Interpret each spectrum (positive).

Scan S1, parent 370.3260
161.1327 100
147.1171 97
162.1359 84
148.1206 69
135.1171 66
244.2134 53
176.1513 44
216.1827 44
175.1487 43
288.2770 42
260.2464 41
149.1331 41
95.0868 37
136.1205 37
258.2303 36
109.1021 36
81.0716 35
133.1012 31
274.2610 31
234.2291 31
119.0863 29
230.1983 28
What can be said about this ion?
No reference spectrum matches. No formula scored well. Fragments with one fitting formula: 161.1327 C12H17+, 149.1331 C11H17+, 147.1171 C11H15+, 135.1171 C10H15+, 133.1012 C10H13+, 119.0863 C9H11+, 109.1021 C8H13+. Retention 655 s.

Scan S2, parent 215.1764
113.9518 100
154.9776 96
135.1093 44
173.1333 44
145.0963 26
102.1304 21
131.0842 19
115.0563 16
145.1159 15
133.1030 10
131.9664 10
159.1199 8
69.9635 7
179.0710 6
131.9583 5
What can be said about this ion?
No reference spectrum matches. No formula scored well. Fragments with one fitting formula: 145.0963 C6H13N2O2+. Retention 654 s.

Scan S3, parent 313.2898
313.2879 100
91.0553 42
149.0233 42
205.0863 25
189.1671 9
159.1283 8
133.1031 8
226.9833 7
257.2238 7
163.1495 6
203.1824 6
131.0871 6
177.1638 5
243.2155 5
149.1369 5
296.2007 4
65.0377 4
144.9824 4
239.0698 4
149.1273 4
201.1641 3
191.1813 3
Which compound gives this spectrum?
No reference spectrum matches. No formula scored well. Fragments with one fitting formula: 65.0377 C5H5+. Retention 655 s.

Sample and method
Organism or sample type: Homo sapiens
Run details: clinical group: normoglycemic; neuropathy: absent; material: plasma; method: reversed-phase LC-MS positive mode QTOF
Title: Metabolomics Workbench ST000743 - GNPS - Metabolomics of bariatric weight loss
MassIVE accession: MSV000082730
